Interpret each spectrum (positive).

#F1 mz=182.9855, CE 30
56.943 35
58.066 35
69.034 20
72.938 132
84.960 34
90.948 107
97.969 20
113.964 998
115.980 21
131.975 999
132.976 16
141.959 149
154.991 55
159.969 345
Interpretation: Likely inorganic or metal-containing ion. (p = 0.80). Eluted at 10.1 min.

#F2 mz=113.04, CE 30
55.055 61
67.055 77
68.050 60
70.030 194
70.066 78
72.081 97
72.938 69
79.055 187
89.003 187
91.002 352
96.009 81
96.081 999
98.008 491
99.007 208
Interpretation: No confident formula. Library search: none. Eluted at 9.9 min.

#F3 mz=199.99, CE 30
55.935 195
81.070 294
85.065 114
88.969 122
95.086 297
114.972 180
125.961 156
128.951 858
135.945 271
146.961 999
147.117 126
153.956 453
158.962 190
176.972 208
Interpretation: Likely inorganic or metal-containing ion. (p = 0.80). Eluted at 10.2 min.

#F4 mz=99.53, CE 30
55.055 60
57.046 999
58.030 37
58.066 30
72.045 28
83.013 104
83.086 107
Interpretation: No confident formula. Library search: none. The spectrum may be mixed. Eluted at 9.9 min.

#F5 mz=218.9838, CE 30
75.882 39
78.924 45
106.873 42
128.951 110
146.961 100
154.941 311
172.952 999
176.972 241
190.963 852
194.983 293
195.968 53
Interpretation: Likely inorganic or metal-containing ion. (p = 0.80). Eluted at 9.9 min.

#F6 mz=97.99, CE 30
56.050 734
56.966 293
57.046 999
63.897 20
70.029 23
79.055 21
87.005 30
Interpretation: No confident formula. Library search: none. The spectrum may be mixed. Eluted at 10.0 min.

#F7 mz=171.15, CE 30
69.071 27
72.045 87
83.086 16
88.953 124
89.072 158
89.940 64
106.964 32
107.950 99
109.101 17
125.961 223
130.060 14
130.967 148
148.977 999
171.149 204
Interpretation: By mass alone: 89.072 C3H9N2O+, 72.045 C3H6NO+. No confident formula. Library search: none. Eluted at 10.0 min.

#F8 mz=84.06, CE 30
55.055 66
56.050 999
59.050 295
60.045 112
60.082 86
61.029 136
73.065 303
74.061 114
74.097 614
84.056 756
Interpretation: No confident formula. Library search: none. The spectrum may be mixed. Eluted at 10.2 min.

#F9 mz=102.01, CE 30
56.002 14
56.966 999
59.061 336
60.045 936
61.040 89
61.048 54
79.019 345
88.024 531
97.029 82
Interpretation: By mass alone: 79.019 C5H3O+. No confident formula. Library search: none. The spectrum may be mixed. Eluted at 10.0 min.

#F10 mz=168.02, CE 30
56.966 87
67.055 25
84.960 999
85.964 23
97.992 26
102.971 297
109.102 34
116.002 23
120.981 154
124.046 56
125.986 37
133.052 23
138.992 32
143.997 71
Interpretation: Likely inorganic or metal-containing ion. (p = 0.80). Eluted at 9.8 min.

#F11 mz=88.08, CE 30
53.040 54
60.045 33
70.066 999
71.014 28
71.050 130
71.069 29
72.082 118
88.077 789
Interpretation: No confident formula. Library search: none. The spectrum may be mixed. Eluted at 9.8 min.

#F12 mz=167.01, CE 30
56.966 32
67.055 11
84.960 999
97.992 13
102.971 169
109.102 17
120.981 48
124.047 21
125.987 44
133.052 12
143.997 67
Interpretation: Probably not a sample metabolite as such: calcium adduct ion, CaC3H8N2O2Na+. (p = 0.86). Eluted at 9.9 min.

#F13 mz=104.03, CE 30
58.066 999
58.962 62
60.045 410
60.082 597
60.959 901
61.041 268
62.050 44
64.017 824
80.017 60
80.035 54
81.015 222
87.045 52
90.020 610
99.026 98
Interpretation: No confident formula. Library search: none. Eluted at 9.9 min.

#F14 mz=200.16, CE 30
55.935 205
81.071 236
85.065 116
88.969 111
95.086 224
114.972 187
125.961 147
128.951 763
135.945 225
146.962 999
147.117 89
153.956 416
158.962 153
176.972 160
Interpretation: No confident formula. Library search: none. Eluted at 10.1 min.

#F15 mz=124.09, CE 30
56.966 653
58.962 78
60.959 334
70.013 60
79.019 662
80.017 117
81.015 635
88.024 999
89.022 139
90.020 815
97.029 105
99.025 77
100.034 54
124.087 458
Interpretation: No confident formula. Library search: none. The spectrum may be mixed. Eluted at 10.1 min.

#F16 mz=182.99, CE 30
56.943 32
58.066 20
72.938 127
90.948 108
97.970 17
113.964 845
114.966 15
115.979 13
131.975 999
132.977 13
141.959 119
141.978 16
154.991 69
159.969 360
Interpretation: Likely inorganic or metal-containing ion. (p = 0.80). Eluted at 9.9 min.

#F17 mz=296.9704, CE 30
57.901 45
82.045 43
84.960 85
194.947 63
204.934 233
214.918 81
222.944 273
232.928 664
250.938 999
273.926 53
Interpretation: Likely inorganic or metal-containing ion. (p = 0.80). Eluted at 9.9 min.

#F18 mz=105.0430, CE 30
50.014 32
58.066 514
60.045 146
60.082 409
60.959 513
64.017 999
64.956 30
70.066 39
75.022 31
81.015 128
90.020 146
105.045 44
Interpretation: By mass alone: 60.045 C2H6NO+. No confident formula. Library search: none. Eluted at 9.9 min.

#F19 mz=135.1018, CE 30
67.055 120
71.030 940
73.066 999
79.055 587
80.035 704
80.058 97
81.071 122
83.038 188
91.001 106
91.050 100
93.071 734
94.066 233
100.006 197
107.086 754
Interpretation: By mass alone: 73.066 C4H9O+. No confident formula. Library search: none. The spectrum may be mixed. Eluted at 10.2 min.

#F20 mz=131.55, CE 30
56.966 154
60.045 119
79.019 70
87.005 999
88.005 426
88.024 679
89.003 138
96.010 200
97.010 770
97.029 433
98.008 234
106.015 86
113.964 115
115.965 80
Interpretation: No confident formula. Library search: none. The spectrum may be mixed. Eluted at 10.0 min.

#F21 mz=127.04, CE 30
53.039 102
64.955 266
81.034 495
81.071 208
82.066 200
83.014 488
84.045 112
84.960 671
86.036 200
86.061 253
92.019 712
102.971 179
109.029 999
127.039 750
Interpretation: By mass alone: 83.014 C4H3O2+, 81.034 C5H5O+, 53.039 C4H5+. No confident formula. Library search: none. Eluted at 10.3 min.

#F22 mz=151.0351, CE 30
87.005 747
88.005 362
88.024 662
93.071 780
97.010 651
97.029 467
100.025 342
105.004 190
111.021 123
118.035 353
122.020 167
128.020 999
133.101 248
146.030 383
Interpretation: Probably not a sample metabolite as such: magnesium adduct ion, MgC5H7N2O2+. (p = 0.64). Eluted at 10.1 min.

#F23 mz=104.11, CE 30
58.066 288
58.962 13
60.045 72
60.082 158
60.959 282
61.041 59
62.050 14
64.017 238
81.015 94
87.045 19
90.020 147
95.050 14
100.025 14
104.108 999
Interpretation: By mass alone: 60.082 C3H10N+, 60.045 C2H6NO+. No confident formula. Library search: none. The spectrum may be mixed. Eluted at 9.9 min.

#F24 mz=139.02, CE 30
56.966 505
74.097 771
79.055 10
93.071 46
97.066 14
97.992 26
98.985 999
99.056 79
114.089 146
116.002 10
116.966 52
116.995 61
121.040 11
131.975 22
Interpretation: No confident formula. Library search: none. Eluted at 10.2 min.

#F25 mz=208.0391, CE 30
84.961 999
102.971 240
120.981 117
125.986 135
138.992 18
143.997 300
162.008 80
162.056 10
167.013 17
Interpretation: Probably not a sample metabolite as such: calcium adduct ion, CaC7H10N3O2+. (p = 0.80). Eluted at 10.1 min.

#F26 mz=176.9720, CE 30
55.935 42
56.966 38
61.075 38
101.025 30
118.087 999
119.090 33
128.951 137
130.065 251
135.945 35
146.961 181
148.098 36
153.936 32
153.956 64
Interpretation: Likely inorganic or metal-containing ion. (p = 0.80). Eluted at 9.9 min.

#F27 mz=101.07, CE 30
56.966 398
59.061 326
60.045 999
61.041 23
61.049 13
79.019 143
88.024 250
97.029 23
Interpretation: By mass alone: 60.045 C2H6NO+, 59.061 C2H7N2+. No confident formula. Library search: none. Eluted at 9.8 min.

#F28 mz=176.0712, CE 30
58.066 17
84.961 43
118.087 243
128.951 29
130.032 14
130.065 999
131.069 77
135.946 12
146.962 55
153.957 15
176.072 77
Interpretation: By mass alone: 130.065 C9H8N+. No confident formula. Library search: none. Eluted at 9.9 min.

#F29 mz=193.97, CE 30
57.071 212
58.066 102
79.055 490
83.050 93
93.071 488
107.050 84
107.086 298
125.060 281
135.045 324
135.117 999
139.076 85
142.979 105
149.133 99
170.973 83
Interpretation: Likely inorganic or metal-containing ion. A better scan would help confirm this. (p = 0.78). Eluted at 10.3 min.

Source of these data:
Organism or sample type: Zea mays
Instrument: Thermo Q Exactive Orbitrap
Sample: method: positive mode; treatment: control temperature (normal day / normal night); material: Maize kernel; time: 16 days after pollination; chromatography: Reversed phase; ACE Excel 2 C18-PFP (100 x 2.1mm, 2um)
Data set: 2014 Biotron Experiment Metabolites
